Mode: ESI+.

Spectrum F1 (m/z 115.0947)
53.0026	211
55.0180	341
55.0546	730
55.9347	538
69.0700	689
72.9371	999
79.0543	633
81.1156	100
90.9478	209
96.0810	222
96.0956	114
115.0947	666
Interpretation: Composition C6H12NO+; not identified further. The selected precursor is its M+1 isotope peak. Confidence 0.98. tR 6.7 min.

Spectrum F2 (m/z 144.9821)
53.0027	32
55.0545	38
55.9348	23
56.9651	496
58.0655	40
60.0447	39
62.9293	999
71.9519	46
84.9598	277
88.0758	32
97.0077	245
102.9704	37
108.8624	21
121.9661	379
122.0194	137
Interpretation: Likely inorganic or metal-containing ion. A better scan would help confirm this. Confidence 0.78. tR 6.7 min.

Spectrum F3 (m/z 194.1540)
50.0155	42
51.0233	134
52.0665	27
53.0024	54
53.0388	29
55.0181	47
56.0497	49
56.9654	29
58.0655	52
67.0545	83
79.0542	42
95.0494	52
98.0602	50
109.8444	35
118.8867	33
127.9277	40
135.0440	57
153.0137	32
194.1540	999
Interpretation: Ion formula probably C12H20NO+. Confidence 0.85. tR 6.7 min.
Candidates for C12H19NO [M+H]+, with the chance of each: 1-aminododeca-3,6,8,10-tetraen-5-ol, CC=CC=CC=CC(O)C=CCCN (0.13); 1-aminododeca-2,6,8,10-tetraen-5-ol, CC=CC=CC=CC(O)CC=CCN (0.06); none of these (0.81)

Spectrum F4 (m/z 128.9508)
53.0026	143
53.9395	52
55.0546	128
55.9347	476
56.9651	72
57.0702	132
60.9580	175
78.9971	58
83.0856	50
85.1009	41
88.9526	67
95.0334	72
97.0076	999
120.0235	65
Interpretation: Likely iron adduct ion: FeC2H3NO2+. Confidence 0.97. tR 6.7 min.

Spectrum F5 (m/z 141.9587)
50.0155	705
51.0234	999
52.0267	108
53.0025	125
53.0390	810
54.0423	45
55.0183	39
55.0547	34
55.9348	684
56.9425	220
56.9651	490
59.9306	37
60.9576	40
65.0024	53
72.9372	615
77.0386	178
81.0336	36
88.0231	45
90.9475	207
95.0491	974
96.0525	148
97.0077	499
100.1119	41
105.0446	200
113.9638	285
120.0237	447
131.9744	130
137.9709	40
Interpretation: Likely iron adduct ion: FeC3H4NO2+. Confidence 0.97. tR 6.7 min.

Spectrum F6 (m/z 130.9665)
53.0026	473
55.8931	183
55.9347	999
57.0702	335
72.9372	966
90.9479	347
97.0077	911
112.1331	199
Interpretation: Likely inorganic or metal-containing ion. Confidence 0.80. tR 6.7 min.

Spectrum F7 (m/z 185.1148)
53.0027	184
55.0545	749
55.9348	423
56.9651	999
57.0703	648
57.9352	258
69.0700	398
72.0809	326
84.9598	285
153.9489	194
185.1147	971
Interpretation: Ion formula probably C8H18NaO3+. A better scan would help confirm this. tR 6.7 min.

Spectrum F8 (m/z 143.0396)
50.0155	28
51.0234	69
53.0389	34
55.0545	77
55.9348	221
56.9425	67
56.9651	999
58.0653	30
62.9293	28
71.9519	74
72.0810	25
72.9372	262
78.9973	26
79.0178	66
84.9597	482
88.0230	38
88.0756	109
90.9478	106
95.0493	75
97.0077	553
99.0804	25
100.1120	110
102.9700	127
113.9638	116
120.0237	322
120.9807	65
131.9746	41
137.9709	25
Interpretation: Low-mass fragments fit 95.0493 C6H7O+. tR 6.7 min.

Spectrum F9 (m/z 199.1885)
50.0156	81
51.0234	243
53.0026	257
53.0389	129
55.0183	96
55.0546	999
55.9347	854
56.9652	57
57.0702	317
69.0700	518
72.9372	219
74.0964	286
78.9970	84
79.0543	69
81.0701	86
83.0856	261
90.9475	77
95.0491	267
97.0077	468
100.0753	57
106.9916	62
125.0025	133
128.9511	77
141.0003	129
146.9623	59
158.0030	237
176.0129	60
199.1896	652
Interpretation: Low-mass fragments fit 74.0964 C4H12N+. tR 6.7 min.

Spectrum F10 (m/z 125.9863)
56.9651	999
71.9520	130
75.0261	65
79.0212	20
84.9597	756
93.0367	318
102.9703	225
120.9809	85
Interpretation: Likely inorganic or metal-containing ion. Confidence 0.80. tR 6.8 min.

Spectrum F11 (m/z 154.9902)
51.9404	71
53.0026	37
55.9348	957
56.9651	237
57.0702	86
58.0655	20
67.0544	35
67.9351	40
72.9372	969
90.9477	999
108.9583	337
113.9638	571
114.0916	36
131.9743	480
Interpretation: Likely inorganic or metal-containing ion. Confidence 0.80. tR 6.8 min.

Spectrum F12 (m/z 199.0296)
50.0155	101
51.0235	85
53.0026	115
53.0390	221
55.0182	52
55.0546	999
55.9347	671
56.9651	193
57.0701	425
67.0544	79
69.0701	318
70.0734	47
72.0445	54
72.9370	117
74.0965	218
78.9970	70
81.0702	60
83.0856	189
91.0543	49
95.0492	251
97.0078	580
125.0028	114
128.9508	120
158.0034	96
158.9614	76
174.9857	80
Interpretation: Low-mass fragments fit 72.0445 C3H6NO+. tR 6.8 min.

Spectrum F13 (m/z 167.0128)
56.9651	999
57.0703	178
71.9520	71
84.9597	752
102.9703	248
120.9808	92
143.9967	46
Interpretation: Likely inorganic or metal-containing ion. Confidence 0.80. tR 6.8 min.

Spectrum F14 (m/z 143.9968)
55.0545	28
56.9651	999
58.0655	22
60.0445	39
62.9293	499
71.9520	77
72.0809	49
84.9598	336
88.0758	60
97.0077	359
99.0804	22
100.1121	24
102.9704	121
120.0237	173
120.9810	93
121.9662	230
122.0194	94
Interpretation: Likely inorganic or metal-containing ion. A better scan would help confirm this. Confidence 0.78. tR 6.8 min.

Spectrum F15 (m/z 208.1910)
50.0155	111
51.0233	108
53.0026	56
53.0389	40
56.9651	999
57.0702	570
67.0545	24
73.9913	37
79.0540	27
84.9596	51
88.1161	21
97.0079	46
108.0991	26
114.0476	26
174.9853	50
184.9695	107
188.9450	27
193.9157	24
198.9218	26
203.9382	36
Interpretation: Not annotated. tR 6.8 min.

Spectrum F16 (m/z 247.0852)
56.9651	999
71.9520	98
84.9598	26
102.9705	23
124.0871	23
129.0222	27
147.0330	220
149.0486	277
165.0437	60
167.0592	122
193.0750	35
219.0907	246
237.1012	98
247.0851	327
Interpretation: Likely calcium adduct ion: CaC9H19O5+. Confidence 0.93. tR 6.8 min.

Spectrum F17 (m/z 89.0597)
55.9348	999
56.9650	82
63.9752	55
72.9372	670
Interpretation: C4H9O2+; most likely C4H8O2 as [M+H]+. No structure assigned. Some main peaks are unassigned, so the spectrum may be mixed. tR 6.8 min.

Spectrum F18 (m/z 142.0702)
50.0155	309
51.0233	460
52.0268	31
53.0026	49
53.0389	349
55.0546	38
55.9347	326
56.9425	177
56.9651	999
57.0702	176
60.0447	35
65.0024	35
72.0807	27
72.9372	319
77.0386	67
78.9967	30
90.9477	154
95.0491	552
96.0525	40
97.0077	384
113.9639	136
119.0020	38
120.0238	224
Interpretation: Low-mass fragments fit 57.0702 C4H9+, 53.0389 C4H5+, 51.0233 C4H3+. tR 6.8 min.

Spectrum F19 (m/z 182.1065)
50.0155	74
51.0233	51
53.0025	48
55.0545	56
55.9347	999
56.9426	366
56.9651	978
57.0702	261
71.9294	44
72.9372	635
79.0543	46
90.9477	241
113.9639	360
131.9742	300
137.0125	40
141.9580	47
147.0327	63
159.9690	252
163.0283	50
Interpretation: Low-mass fragments fit 57.0702 C4H9+. tR 6.8 min.

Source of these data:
Organism: Homo sapiens
Acquired on: Q Exactive
Study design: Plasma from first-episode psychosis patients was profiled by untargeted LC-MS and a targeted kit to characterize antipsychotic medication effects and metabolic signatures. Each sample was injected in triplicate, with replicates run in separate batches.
Material: plasma
Clinical group: first episode psychosis
Data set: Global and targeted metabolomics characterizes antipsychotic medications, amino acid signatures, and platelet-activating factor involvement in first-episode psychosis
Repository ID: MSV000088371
